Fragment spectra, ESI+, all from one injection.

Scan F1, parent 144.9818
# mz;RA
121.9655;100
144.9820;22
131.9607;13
Reads as inorganic or metal-containing ion. (p = 0.80). RT 617 s.

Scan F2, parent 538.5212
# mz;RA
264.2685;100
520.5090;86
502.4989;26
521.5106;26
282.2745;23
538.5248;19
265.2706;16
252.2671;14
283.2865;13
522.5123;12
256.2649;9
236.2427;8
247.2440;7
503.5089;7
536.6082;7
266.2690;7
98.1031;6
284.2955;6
Precursor loses H2O to 520.5090, 2 H2O to 502.4989. Likely formula C34H67NO3 ([M+H]+, ion C34H68NO3+). This scan alone may not settle the call. (p = 0.81). RT 593 s.

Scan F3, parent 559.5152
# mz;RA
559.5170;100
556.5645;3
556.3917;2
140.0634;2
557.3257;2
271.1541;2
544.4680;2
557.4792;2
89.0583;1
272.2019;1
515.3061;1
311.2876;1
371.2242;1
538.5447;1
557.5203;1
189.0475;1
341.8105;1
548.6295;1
Ion formula probably C34H68N2NaO2+. Another ion of the same compound would help confirm this. RT 625 s.

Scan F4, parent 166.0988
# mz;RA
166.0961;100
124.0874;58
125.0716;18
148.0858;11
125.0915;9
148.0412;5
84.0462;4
Precursor loses C2H2O to 124.0874. No formula scored well. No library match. RT 609 s.

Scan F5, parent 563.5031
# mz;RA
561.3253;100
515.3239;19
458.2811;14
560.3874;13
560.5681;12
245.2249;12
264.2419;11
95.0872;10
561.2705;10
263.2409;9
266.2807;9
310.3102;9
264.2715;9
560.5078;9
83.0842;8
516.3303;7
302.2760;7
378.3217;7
Ion formula probably C36H67O4+. Some main peaks are unassigned, so the spectrum may be mixed. RT 614 s.

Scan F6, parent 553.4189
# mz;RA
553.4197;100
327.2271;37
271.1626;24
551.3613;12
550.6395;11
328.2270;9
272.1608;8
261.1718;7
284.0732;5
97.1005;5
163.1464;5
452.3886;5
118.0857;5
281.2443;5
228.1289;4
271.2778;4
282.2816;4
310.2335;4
Low-mass fragments fit 118.0857 C5H12NO2+, 97.1005 C7H13+. No formula scored well. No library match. RT 589 s.

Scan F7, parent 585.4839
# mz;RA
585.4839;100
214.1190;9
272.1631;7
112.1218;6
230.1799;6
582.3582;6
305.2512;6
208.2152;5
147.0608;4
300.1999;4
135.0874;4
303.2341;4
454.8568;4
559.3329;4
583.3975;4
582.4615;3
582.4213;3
Composition C36H66NaO4+; not identified further. Another ion of the same compound would help confirm this. RT 617 s.

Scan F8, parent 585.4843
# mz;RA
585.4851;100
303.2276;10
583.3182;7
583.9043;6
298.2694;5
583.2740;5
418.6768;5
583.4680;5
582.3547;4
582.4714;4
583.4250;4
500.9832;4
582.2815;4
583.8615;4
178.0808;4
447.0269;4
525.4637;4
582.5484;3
Precursor loses C2H4O2 to 525.4637. Composition C36H66NaO4+; not identified further. Another ion of the same compound would help confirm this. RT 616 s.

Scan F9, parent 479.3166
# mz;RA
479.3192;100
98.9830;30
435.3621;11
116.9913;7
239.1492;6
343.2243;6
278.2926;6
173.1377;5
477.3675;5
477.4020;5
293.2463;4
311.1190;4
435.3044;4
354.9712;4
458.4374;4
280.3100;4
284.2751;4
Ion formula probably C28H47O4S+. This scan alone may not settle the call. RT 599 s.

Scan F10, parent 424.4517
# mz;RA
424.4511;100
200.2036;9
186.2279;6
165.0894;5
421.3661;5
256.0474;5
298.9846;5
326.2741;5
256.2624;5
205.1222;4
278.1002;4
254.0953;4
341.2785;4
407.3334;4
Ion formula probably C28H58NO+. This scan alone may not settle the call. RT 595 s.

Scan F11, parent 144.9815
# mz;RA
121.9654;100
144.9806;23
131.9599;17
Ion formula probably C2H7ClO3P+. This scan alone may not settle the call. Some main peaks are unassigned, so the spectrum may be mixed. RT 586 s.

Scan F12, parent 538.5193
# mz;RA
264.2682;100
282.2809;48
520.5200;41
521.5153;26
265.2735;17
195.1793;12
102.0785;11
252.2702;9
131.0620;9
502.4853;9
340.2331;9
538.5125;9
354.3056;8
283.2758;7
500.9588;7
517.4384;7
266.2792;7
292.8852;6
Tentatively the lipid Cer 34:1;O2 (C34H67NO3, [M+H]+). RT 588 s.

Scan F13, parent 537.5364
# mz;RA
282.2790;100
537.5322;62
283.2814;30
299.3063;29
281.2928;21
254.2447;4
Likely formula C34H68N2O2 ([M+H]+, ion C34H69N2O2+). This scan alone may not settle the call. (p = 0.93). RT 627 s.
Chance of each structure for C34H68N2O2 [M+H]+: 0.45 N-[2-(hexadecanoylamino)ethyl]hexadecanamide, CCCCCCCCCCCCCCCC(=O)NCCNC(=O)CCCCCCCCCCCCCCC; 0.55 other

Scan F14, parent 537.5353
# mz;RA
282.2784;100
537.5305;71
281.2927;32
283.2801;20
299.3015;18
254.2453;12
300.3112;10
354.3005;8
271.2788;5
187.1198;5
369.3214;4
Likely formula C34H68N2O2 ([M+H]+, ion C34H69N2O2+). This scan alone may not settle the call. (p = 0.92). RT 626 s.
Chance of each structure for C34H68N2O2 [M+H]+: 0.45 N-[2-(hexadecanoylamino)ethyl]hexadecanamide, CCCCCCCCCCCCCCCC(=O)NCCNC(=O)CCCCCCCCCCCCCCC; 0.55 other

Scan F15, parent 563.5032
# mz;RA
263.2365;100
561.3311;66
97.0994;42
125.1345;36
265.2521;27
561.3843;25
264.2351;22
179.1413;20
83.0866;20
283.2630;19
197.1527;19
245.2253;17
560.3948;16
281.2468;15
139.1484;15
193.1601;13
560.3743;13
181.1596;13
Composition C36H67O4+; not identified further. This scan alone may not settle the call. RT 615 s.

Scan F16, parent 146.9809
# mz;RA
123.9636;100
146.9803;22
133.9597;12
Reads as inorganic or metal-containing ion. (p = 0.80). RT 630 s.

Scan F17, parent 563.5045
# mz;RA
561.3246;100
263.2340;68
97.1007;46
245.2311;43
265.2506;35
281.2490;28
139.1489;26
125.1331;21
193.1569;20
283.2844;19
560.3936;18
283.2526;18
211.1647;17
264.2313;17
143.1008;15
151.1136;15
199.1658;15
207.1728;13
Composition C36H67O4+; not identified further. This scan alone may not settle the call. Some main peaks are unassigned, so the spectrum may be mixed. RT 617 s.

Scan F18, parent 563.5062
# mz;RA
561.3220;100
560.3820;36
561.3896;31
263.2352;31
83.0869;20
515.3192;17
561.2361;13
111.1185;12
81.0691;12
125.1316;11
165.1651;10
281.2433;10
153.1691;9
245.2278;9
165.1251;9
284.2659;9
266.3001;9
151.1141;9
Low-mass fragments fit 125.1316 C9H17+, 81.0691 C6H9+. No formula scored well. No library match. RT 614 s.

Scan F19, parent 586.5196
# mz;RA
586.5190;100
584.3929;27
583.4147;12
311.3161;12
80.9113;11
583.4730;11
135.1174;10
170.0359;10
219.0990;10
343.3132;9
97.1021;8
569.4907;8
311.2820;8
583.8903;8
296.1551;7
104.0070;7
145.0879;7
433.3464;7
Precursor loses NH3 to 569.4907. Ion formula probably C38H68NO3+. This scan alone may not settle the call. RT 595 s.

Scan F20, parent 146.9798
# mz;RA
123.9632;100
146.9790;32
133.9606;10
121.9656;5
Reads as inorganic or metal-containing ion. (p = 0.80). RT 626 s.

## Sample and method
Organism or sample type: Homo sapiens
Instrument: maXis
Study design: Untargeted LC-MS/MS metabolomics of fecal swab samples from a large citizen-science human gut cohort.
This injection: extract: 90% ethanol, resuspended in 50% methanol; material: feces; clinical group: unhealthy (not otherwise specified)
Project: AmericanGut3K dataset
